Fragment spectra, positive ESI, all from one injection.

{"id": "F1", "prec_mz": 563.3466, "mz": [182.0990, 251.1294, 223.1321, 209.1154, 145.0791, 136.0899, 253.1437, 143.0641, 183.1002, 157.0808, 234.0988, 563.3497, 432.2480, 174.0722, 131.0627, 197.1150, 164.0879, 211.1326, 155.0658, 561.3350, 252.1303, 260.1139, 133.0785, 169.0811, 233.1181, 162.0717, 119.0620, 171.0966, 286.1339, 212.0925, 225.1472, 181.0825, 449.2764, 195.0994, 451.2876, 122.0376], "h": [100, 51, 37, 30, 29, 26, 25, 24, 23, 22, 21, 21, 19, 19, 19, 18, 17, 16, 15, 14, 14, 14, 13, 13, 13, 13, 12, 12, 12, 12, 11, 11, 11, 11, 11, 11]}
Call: No formula scored well. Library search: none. RT 271 s.

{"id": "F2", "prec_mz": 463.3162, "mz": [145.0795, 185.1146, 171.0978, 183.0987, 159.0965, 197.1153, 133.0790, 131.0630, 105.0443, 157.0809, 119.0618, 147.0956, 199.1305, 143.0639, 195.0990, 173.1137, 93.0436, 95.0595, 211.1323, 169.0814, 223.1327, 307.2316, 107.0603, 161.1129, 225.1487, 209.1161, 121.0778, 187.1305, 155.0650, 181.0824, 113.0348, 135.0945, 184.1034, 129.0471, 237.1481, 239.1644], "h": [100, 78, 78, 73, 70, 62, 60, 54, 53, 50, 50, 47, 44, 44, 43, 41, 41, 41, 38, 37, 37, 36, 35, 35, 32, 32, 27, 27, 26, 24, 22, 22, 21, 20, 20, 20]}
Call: Small ions: 113.0348 C4H5N2O2+, 107.0603 C6H7N2+, 105.0443 C6H5N2+. No formula scored well. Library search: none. RT 277 s.

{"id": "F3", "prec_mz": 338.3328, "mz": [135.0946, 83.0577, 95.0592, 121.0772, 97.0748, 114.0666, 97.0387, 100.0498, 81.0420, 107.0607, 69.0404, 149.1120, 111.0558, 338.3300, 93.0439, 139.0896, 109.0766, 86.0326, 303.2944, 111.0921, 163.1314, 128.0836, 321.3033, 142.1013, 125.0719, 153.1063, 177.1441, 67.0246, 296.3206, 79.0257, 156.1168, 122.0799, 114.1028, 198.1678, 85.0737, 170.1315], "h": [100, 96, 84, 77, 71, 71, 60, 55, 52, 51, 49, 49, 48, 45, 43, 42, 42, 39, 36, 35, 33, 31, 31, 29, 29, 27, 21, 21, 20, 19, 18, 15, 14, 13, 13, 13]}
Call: Losses from the precursor: H2O + NH3 to 303.2944, C2H2O to 296.3206. Small ions: 114.1028 C5H12N3+, 114.0666 C4H8N3O+, 111.0921 C6H11N2+, 111.0558 C5H7N2O+, 107.0607 C6H7N2+. No formula scored well. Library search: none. RT 408 s.

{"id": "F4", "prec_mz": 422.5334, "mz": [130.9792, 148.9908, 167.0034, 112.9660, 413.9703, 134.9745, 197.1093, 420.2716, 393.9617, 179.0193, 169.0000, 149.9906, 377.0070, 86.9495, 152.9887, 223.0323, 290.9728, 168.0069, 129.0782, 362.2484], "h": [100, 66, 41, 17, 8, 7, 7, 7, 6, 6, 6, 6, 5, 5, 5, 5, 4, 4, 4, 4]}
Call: Reads as inorganic or metal-containing ion. RT 302 s.

{"id": "F5", "prec_mz": 497.2759, "mz": [497.2760, 441.2124, 150.0908, 230.0552, 132.0799, 212.0417, 311.2816, 442.2153, 416.3627, 385.1512, 70.0355, 237.0978], "h": [100, 33, 19, 19, 15, 13, 12, 8, 6, 4, 4, 4], "annotation": ["C26H34N8NaO+ precursor", "C22H26N8NaO+ (loss of C4H8)", "C9H12NO+", "", "C9H10N+", "C7H5N6NaO+•", "", "", "", "", "", "C11H12N5Na+•"]}
Call: Best ion formula, uncertain: C26H34N8NaO+. A better scan would help confirm this. RT 343 s.

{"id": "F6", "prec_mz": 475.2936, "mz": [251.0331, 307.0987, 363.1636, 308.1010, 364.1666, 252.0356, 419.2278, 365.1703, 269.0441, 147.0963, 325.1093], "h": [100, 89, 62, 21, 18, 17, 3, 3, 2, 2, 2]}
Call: Best ion formula, uncertain: C26H35N8O+. Another ion of the same compound would help confirm this. Much of the strong signal is not assigned to this ion. RT 341 s.

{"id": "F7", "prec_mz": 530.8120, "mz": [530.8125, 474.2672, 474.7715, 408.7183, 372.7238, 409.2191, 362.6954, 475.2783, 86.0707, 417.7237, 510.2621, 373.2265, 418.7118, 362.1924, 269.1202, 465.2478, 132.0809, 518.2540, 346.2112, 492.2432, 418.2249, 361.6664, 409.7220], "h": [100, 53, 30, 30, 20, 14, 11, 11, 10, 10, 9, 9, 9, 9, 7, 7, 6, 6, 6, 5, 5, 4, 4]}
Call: Small ions: 132.0809 C9H10N+, 86.0707 C3H8N3+. No formula scored well. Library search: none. RT 369 s.

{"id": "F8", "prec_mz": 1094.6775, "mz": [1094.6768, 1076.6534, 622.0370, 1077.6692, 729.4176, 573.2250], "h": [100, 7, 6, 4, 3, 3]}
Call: Best ion formula, uncertain: C58H92N7O13+. A better scan would help confirm this. RT 389 s.

{"id": "F9", "prec_mz": 375.1913, "mz": [358.1882, 375.1913, 343.1642, 359.1915, 211.0624, 344.1673, 319.1266, 179.0344, 302.1231, 360.1882, 154.9958, 195.0662, 345.1649, 287.0990, 212.0663, 320.1291, 315.1312, 126.9982, 194.0585, 138.9998], "h": [100, 92, 70, 29, 20, 19, 11, 10, 8, 6, 5, 5, 4, 4, 3, 3, 2, 2, 2, 2], "annotation": ["C20H26N2O4+•", "C20H27N2O5+ precursor", "C19H23N2O4+ (loss of CH4O)", "", "C13H9NO2+•", "", "", "C9H7O4+", "", "", "", "C10H11O4+", "", "", "", "", "", "", "", ""]}
Call: Best ion formula, uncertain: C20H27N2O5+. Another ion of the same compound would help confirm this. RT 276 s.

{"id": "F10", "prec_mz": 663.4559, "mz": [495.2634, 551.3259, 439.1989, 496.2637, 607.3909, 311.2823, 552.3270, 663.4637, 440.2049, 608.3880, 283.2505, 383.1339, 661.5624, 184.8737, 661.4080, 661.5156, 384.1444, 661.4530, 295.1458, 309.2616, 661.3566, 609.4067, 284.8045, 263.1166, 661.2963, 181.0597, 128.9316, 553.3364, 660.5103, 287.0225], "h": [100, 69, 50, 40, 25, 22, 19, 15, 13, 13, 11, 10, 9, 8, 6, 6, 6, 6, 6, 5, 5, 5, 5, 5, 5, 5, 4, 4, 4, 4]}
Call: Composition C42H64O4P+; not identified further. A better scan would help confirm this. RT 417 s.

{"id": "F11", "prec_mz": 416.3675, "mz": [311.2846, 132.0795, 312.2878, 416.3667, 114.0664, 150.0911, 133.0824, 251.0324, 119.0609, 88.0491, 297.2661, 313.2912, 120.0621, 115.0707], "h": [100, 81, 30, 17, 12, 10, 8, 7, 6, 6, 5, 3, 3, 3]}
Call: Small ions: 150.0911 C9H12NO+, 119.0609 C7H7N2+, 114.0664 C4H8N3O+. No formula scored well. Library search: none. RT 345 s.

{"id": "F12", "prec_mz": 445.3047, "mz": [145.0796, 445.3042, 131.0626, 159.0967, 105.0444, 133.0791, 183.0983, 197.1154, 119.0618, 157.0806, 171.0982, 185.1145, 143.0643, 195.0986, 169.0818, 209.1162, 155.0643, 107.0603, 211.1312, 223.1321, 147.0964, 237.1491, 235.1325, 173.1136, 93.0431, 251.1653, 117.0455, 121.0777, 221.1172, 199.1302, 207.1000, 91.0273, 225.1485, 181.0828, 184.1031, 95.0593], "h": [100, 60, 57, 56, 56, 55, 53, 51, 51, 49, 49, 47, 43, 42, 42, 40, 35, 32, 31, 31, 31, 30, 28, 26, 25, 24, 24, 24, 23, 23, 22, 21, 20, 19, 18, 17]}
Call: Small ions: 107.0603 C6H7N2+, 105.0444 C6H5N2+. No formula scored well. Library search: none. RT 278 s.

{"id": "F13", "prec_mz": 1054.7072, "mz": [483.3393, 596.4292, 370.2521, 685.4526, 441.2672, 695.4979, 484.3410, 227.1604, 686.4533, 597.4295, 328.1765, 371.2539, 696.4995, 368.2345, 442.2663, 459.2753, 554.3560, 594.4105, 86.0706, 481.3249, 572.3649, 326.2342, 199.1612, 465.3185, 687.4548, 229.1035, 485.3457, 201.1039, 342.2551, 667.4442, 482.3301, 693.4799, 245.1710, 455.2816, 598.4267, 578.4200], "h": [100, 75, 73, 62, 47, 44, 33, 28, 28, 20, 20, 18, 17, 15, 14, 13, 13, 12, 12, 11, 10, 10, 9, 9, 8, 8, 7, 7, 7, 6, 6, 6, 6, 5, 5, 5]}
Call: No formula scored well. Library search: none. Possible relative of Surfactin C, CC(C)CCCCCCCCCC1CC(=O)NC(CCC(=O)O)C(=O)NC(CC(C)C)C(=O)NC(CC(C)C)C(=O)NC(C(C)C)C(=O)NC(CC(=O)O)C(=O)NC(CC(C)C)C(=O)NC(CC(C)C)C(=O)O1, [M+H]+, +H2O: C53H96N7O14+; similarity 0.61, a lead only. RT 350 s.

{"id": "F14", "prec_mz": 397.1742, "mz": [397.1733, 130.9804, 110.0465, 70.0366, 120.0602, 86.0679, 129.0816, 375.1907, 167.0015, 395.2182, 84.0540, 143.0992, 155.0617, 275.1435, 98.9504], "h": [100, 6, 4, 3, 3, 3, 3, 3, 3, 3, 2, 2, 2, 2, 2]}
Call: Best ion formula, uncertain: C20H26N2NaO5+. A better scan would help confirm this. RT 276 s.

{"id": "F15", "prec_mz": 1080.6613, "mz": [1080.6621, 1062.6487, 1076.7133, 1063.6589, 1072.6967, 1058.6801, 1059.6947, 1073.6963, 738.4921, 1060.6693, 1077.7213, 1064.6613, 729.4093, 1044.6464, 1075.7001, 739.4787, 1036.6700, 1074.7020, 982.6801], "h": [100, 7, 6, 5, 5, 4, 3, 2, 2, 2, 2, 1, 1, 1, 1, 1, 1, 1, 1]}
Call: Losses from the precursor: H2O to 1062.6487, CO2 to 1036.6700, H3PO4 to 982.6801. No formula scored well. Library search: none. RT 382 s.

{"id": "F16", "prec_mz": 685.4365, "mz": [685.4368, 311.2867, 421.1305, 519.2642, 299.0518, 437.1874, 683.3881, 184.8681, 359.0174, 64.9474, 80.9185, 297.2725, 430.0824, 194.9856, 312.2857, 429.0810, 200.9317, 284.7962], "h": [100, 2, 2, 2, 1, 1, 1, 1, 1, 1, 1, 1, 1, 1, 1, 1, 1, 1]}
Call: Composition C42H63NaO4P+; not identified further. Another ion of the same compound would help confirm this. RT 413 s.

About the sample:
Species: Staphylococcus sp.
Instrument: impact HD
Study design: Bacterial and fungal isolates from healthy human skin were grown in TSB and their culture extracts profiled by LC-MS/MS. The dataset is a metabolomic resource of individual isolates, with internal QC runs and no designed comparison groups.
Medium: TSB
Setting: human skin isolate
Extract: SPE HLB, 100% MeOH elution
Material: culture extract of skin isolate
Project: Human Skin Microbiome Isolates
Repository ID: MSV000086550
